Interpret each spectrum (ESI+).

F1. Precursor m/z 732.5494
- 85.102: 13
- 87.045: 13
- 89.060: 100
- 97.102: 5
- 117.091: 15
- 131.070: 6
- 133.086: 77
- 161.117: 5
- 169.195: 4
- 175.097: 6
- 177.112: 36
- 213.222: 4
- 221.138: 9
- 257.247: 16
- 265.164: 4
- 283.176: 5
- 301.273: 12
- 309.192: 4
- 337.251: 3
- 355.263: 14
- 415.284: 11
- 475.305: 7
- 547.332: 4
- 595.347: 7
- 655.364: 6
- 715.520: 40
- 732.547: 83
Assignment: By mass alone: 161.117 C8H17O3+, 133.086 C6H13O3+, 131.070 C6H11O3+, 117.091 C6H13O2+, 89.060 C4H9O2+, 87.045 C4H7O2+, 85.102 C6H13+. No confident formula. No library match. RT = 7.3 min

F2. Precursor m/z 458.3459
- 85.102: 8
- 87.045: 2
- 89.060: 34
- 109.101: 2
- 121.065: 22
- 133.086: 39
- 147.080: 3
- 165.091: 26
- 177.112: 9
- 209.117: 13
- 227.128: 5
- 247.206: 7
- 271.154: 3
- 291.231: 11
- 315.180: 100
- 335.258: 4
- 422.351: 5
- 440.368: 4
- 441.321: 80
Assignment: By mass alone: 133.086 C6H13O3+, 121.065 C8H9O+, 89.060 C4H9O2+, 85.102 C6H13+. No confident formula. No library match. RT = 7.3 min

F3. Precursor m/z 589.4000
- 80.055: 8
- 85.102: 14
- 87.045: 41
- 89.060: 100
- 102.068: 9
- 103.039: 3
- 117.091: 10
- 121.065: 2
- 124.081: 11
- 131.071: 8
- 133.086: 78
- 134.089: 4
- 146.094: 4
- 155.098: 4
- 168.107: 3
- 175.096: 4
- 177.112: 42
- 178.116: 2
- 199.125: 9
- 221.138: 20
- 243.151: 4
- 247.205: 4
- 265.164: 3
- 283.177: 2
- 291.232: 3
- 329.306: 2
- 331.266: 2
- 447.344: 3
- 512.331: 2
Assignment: By mass alone: 133.086 C6H13O3+, 131.071 C6H11O3+, 117.091 C6H13O2+, 89.060 C4H9O2+, 87.045 C4H7O2+, 85.102 C6H13+. No confident formula. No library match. RT = 7.3 min

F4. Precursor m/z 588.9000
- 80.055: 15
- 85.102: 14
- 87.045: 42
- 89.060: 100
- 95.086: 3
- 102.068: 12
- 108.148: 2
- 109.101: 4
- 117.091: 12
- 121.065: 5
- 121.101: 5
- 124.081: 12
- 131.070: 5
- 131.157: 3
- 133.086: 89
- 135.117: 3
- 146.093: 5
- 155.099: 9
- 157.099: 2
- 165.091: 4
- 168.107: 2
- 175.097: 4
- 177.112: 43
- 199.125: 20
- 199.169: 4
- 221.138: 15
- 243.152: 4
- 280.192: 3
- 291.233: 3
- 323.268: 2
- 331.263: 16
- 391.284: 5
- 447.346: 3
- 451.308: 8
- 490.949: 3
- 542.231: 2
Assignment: By mass alone: 133.086 C6H13O3+, 121.101 C9H13+, 121.065 C8H9O+, 117.091 C6H13O2+, 89.060 C4H9O2+, 87.045 C4H7O2+, 85.102 C6H13+. No confident formula. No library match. RT = 7.3 min

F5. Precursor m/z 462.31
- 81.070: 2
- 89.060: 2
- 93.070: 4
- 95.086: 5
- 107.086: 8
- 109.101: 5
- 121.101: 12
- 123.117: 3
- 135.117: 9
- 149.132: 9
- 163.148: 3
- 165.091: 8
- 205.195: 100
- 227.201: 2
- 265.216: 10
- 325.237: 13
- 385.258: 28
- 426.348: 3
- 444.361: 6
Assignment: By mass alone: 149.132 C11H17+, 135.117 C10H15+, 121.101 C9H13+, 107.086 C8H11+, 95.086 C7H11+. No confident formula. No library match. RT = 7.3 min

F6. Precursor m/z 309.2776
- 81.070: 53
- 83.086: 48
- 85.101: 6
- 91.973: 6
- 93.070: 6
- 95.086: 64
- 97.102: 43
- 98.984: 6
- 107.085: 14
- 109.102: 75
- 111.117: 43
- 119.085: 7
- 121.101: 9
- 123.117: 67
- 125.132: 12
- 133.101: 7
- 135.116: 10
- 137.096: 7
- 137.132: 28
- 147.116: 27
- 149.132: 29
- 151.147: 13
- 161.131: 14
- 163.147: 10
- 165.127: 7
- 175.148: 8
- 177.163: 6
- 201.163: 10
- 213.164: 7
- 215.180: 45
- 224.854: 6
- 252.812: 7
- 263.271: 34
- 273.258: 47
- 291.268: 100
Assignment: By mass alone: 151.147 C11H19+, 137.132 C10H17+, 135.116 C10H15+, 125.132 C9H17+, 123.117 C9H15+, 121.101 C9H13+, 111.117 C8H15+, 109.102 C8H13+, 107.085 C8H11+, 97.102 C7H13+, 95.086 C7H11+, 93.070 C7H9+, 85.101 C6H13+, 83.086 C6H11+, 81.070 C6H9+. No confident formula. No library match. RT = 7.4 min

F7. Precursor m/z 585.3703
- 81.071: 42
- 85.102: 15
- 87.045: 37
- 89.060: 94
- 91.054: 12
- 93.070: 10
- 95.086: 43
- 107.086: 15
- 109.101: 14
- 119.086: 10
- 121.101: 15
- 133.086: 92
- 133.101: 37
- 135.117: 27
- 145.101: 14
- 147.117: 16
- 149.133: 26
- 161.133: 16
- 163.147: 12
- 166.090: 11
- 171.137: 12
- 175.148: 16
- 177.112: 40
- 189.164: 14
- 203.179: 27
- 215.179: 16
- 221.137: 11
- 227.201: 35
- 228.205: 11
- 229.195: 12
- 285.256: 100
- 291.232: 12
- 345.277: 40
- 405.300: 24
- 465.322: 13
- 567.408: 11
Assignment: By mass alone: 163.147 C12H19+, 161.133 C12H17+, 149.133 C11H17+, 147.117 C11H15+, 145.101 C11H13+, 135.117 C10H15+, 133.101 C10H13+, 133.086 C6H13O3+, 121.101 C9H13+, 119.086 C9H11+, 109.101 C8H13+, 107.086 C8H11+, 95.086 C7H11+, 93.070 C7H9+, 91.054 C7H7+, 89.060 C4H9O2+, 87.045 C4H7O2+, 85.102 C6H13+, 81.071 C6H9+. No confident formula. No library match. RT = 7.4 min

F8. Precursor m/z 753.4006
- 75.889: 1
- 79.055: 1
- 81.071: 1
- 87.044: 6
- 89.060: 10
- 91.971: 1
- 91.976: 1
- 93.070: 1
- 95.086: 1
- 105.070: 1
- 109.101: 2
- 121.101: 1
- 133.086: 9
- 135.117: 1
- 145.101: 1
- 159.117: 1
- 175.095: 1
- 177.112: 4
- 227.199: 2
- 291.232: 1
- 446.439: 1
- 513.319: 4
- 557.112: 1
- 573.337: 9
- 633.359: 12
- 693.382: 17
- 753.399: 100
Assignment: By mass alone: 159.117 C12H15+, 145.101 C11H13+, 135.117 C10H15+, 133.086 C6H13O3+, 121.101 C9H13+, 109.101 C8H13+, 105.070 C8H9+, 95.086 C7H11+, 93.070 C7H9+, 89.060 C4H9O2+, 87.044 C4H7O2+. No confident formula. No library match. RT = 7.4 min

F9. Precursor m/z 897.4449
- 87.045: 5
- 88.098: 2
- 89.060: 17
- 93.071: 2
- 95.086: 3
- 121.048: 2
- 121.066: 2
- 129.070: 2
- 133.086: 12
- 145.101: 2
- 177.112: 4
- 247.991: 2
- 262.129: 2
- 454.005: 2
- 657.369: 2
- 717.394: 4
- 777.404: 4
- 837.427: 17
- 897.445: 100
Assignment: By mass alone: 145.101 C11H13+, 133.086 C6H13O3+, 129.070 C10H9+, 95.086 C7H11+, 93.071 C7H9+, 89.060 C4H9O2+, 87.045 C4H7O2+. No confident formula. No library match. RT = 7.4 min

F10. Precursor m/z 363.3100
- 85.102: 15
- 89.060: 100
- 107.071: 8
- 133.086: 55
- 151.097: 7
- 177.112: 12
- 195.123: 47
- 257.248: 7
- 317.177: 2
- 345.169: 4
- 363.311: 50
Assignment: By mass alone: 133.086 C6H13O3+, 107.071 C4H11O3+, 89.060 C4H9O2+, 85.102 C6H13+. No confident formula. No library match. RT = 7.5 min

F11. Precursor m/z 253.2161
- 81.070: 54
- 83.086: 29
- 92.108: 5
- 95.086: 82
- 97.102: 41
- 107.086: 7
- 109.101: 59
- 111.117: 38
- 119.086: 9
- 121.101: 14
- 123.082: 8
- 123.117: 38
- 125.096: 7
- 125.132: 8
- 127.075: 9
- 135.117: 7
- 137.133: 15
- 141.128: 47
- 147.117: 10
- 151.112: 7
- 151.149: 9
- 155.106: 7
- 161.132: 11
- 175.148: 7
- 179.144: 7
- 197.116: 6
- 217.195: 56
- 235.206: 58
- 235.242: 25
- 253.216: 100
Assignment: By mass alone: 155.106 C9H15O2+, 151.112 C10H15O+, 141.128 C9H17O+, 137.133 C10H17+, 135.117 C10H15+, 127.075 C7H11O2+, 125.132 C9H17+, 125.096 C8H13O+, 123.117 C9H15+, 121.101 C9H13+, 111.117 C8H15+, 109.101 C8H13+, 107.086 C8H11+, 97.102 C7H13+, 95.086 C7H11+, 81.070 C6H9+. No confident formula. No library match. RT = 7.5 min

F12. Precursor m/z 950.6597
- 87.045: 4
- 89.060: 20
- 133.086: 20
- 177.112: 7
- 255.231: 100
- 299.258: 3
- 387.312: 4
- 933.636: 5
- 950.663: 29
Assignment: By mass alone: 133.086 C6H13O3+, 89.060 C4H9O2+. No confident formula. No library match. RT = 7.5 min

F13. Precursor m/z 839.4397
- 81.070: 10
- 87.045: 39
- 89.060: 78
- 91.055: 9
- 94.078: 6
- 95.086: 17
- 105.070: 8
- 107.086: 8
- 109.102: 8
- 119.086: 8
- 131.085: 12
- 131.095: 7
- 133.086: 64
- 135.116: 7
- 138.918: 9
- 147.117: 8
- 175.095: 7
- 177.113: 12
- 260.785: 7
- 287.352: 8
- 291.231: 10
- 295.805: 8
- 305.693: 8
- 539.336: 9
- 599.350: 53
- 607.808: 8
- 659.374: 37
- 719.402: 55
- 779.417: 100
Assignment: By mass alone: 147.117 C11H15+, 135.116 C10H15+, 133.086 C6H13O3+, 131.085 C10H11+, 119.086 C9H11+, 109.102 C8H13+, 107.086 C8H11+, 105.070 C8H9+, 95.086 C7H11+, 91.055 C7H7+, 89.060 C4H9O2+, 87.045 C4H7O2+, 81.070 C6H9+. No confident formula. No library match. RT = 7.6 min

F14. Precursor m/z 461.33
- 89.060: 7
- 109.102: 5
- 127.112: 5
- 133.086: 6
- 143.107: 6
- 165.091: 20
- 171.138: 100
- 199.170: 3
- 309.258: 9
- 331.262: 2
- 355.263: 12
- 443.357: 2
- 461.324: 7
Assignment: By mass alone: 143.107 C8H15O2+, 133.086 C6H13O3+, 89.060 C4H9O2+. No confident formula. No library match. RT = 7.6 min

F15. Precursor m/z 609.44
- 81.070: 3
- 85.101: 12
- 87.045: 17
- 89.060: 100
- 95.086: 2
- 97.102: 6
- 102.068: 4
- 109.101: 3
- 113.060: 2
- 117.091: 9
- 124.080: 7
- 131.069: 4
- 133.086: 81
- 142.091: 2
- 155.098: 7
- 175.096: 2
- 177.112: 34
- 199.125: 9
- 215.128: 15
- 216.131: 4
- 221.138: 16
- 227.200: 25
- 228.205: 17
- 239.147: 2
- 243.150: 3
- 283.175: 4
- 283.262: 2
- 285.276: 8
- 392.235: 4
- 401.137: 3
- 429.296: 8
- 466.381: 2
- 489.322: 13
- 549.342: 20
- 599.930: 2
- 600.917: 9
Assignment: By mass alone: 133.086 C6H13O3+, 97.102 C7H13+, 89.060 C4H9O2+, 87.045 C4H7O2+, 85.101 C6H13+. No confident formula. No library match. RT = 7.7 min

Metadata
Source: Homo sapiens
Acquired on: Q Exactive
Sample: method: Q Exactive; material: feces
Title: AMG SeedGrant
Tags: fecal, American gut, uk gut
